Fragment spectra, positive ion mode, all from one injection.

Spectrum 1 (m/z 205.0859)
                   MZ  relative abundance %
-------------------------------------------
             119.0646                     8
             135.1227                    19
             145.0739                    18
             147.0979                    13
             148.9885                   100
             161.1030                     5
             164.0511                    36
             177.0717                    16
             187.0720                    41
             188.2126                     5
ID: Tentative composition C12H13O3+. This scan alone may not settle the call. Some main peaks are unassigned, so the spectrum may be mixed. Elutes at 23.9 min.

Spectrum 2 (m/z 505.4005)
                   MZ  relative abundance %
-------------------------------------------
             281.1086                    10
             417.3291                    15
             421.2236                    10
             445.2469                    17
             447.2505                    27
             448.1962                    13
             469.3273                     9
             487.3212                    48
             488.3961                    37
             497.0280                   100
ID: Tentative composition C30H53N2O4+. This scan alone may not settle the call. Elutes at 24.8 min.

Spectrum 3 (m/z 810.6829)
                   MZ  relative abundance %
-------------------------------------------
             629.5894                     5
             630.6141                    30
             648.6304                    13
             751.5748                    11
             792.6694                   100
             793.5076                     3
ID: Ion formula C48H92NO8+; adduct and structure open. Elutes at 23.3 min.

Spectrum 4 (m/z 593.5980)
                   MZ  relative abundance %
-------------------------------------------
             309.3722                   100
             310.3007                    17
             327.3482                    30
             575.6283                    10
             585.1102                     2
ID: Tentative composition C38H77N2O2+. This scan alone may not settle the call. Some main peaks are unassigned, so the spectrum may be mixed. Elutes at 23.9 min.

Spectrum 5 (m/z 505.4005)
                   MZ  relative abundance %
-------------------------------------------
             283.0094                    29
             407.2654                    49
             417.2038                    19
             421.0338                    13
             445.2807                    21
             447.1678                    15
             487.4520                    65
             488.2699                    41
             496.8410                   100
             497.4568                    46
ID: Tentative composition C30H53N2O4+. This scan alone may not settle the call. Elutes at 23.6 min.

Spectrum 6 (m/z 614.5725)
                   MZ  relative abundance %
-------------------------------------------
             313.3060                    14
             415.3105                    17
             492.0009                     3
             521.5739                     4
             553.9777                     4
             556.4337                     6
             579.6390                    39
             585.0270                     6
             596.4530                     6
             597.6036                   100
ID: Tentative composition C37H76NO5+. This scan alone may not settle the call. Elutes at 24.1 min.

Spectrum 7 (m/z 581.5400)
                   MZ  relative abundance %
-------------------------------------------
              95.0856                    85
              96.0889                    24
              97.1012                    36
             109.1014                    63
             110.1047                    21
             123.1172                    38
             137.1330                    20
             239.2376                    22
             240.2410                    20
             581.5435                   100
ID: By mass alone: 137.1330 C10H17+, 123.1172 C9H15+, 109.1014 C8H13+, 97.1012 C7H13+, 95.0856 C7H11+. No formula scored well. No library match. Elutes at 24.1 min.

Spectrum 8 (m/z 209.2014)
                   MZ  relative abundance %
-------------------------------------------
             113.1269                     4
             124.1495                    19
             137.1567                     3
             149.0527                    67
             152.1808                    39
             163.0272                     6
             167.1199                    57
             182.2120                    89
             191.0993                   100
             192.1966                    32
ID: Ion formula C13H25N2+; adduct and structure open. This scan alone may not settle the call. Elutes at 23.6 min.

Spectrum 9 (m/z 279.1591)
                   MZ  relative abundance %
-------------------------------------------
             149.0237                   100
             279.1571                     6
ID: Likely formula C16H22O4 ([M+H]+, ion C16H23O4+). (p = 0.88). Elutes at 24.7 min.
Candidates for C16H22O4 [M+H]+, with the chance of each: 28% Dibutyl phthalate, CCCCOC(=O)c1ccccc1C(=O)OCCCC; 7% Diisobutyl phthalate, CC(C)COC(=O)c1ccccc1C(=O)OCC(C)C; 6% Octyl hydrogen phthalate, CCCCCCCCOC(=O)c1ccccc1C(=O)O; 59% other
Peaks: 149.0237 C8H5O3+; 279.1571 C16H23O4+ precursor

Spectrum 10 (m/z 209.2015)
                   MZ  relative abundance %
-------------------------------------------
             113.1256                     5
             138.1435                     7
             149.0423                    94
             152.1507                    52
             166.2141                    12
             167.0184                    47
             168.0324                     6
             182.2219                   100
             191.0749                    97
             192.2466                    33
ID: Tentative composition C13H25N2+. This scan alone may not settle the call. Elutes at 24.9 min.

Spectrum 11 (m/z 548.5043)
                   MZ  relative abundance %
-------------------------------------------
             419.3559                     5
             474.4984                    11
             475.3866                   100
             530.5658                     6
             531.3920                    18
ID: Ion formula C35H66NO3+; adduct and structure open. This scan alone may not settle the call. Some main peaks are unassigned, so the spectrum may be mixed. Elutes at 23.2 min.

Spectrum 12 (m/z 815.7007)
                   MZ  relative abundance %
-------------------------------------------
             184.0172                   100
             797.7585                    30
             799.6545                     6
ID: Tentative composition C47H96N2O6P+. Elutes at 24.2 min.

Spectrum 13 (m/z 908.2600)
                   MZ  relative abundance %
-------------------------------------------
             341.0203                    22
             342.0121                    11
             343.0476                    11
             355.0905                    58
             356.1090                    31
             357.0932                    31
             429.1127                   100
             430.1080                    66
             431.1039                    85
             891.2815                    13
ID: Reads as siloxane background ion. This scan alone may not settle the call. (p = 0.93). Elutes at 24.0 min.

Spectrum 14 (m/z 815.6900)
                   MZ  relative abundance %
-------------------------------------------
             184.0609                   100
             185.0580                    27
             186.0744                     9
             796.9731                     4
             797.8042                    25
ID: Tentative composition C47H94N2O6P+. The selected precursor is its M+2 isotope peak. Elutes at 23.0 min.

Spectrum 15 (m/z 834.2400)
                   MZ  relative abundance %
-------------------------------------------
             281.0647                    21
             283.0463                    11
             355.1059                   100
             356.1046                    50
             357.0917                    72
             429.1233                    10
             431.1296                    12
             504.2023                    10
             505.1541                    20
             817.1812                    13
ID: Reads as siloxane background ion. This scan alone may not settle the call. (p = 0.93). Elutes at 23.4 min.

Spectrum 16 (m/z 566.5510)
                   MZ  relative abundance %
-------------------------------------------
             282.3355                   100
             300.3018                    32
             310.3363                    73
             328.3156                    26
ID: Tentative composition C36H72NO3+. This scan alone may not settle the call. Some main peaks are unassigned, so the spectrum may be mixed. Elutes at 23.3 min.

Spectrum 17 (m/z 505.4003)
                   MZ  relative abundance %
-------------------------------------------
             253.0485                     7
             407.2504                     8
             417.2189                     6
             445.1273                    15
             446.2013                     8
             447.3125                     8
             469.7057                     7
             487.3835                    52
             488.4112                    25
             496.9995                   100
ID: Tentative composition C30H53N2O4+. This scan alone may not settle the call. Elutes at 23.1 min.

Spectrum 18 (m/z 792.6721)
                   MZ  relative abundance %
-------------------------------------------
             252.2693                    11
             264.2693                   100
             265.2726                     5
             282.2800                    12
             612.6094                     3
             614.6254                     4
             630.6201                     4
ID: Probably HexCer 42:2;O2, C48H91NO8, as [M+H-H2O]+. (p = 0.73). Elutes at 23.3 min.
Peaks: 252.2693 C17H34N+; 264.2693 C18H34N+; 282.2800 C18H36NO+; 614.6254 C42H80NO+

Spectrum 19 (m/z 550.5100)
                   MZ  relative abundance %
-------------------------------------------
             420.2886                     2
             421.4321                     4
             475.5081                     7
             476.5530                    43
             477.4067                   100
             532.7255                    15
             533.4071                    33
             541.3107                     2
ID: Tentative composition C35H66NO3+. The selected precursor is its M+2 isotope peak. Elutes at 23.3 min.

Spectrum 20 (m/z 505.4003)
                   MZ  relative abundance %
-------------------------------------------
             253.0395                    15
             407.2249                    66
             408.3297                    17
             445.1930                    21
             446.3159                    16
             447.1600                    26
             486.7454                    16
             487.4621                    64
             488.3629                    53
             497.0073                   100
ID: Tentative composition C30H53N2O4+. This scan alone may not settle the call. Elutes at 24.2 min.

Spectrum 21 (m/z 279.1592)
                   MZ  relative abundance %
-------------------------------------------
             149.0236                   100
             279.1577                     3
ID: Likely formula C16H22O4 ([M+H]+, ion C16H23O4+). (p = 0.87). Elutes at 24.2 min.
Candidates for C16H22O4 [M+H]+, with the chance of each: 30% Diisobutyl phthalate, CC(C)COC(=O)c1ccccc1C(=O)OCC(C)C; 8% Dibutyl phthalate, CCCCOC(=O)c1ccccc1C(=O)OCCCC; 7% Octyl hydrogen phthalate, CCCCCCCCOC(=O)c1ccccc1C(=O)O; 55% other
Peaks: 149.0236 C8H5O3+; 279.1577 C16H23O4+ precursor

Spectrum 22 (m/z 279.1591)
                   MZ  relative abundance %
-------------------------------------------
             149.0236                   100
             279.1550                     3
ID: Likely formula C16H22O4 ([M+H]+, ion C16H23O4+). (p = 0.88). Elutes at 23.6 min.
Candidates for C16H22O4 [M+H]+, with the chance of each: 30% Dibutyl phthalate, CCCCOC(=O)c1ccccc1C(=O)OCCCC; 7% Diisobutyl phthalate, CC(C)COC(=O)c1ccccc1C(=O)OCC(C)C; 6% Octyl hydrogen phthalate, CCCCCCCCOC(=O)c1ccccc1C(=O)O; 57% other
Peaks: 149.0236 C8H5O3+

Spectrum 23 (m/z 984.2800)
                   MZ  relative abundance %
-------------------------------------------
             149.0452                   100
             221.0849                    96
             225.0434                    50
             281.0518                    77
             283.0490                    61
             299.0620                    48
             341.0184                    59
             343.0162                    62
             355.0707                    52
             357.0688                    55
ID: By mass alone: 149.0452 C5H9O5+. No formula scored well. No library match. Elutes at 24.6 min.

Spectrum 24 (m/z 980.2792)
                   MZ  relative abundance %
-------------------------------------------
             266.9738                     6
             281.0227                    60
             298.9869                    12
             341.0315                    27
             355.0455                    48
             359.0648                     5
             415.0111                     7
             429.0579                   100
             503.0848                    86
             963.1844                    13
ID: Reads as siloxane background ion. This scan alone may not settle the call. (p = 0.93). Elutes at 24.5 min.

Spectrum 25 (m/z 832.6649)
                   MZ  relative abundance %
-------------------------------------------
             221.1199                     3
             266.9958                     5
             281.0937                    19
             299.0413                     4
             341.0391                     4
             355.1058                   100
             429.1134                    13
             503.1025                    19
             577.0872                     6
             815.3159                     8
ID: Ion formula C48H91NNaO8+; adduct and structure open. This ion alone may not settle the call. Elutes at 23.4 min.

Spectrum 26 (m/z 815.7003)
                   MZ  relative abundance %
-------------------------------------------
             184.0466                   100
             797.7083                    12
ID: Tentative composition C47H96N2O6P+. Elutes at 23.4 min.

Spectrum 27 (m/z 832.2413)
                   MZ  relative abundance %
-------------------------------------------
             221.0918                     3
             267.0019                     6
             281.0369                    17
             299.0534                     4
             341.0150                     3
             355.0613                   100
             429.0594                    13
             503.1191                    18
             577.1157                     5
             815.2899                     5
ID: Reads as siloxane background ion. This scan alone may not settle the call. (p = 0.93). Elutes at 23.5 min.

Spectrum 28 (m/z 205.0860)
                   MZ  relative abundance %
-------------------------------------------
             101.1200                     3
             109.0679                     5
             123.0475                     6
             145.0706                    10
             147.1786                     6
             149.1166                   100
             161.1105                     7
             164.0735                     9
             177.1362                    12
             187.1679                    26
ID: Ion formula C12H13O3+; adduct and structure open. This scan alone may not settle the call. Some main peaks are unassigned, so the spectrum may be mixed. Elutes at 24.3 min.

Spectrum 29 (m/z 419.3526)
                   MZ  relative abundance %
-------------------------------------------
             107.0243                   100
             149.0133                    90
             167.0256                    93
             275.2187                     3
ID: Tentative composition C27H47O3+. This scan alone may not settle the call. Some main peaks are unassigned, so the spectrum may be mixed. Elutes at 23.2 min.

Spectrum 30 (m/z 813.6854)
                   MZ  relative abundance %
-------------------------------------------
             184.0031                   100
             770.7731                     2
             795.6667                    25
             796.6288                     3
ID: Tentative composition C47H94N2O6P+. This scan alone may not settle the call. Elutes at 23.4 min.

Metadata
Acquired on: LTQ Velos ETD
Study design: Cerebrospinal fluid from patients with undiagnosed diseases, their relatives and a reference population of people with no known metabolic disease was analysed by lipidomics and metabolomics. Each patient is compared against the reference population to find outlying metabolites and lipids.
Method: LC-MS/MS lipidomics, positive mode
Run type: pooled QC
Dataset: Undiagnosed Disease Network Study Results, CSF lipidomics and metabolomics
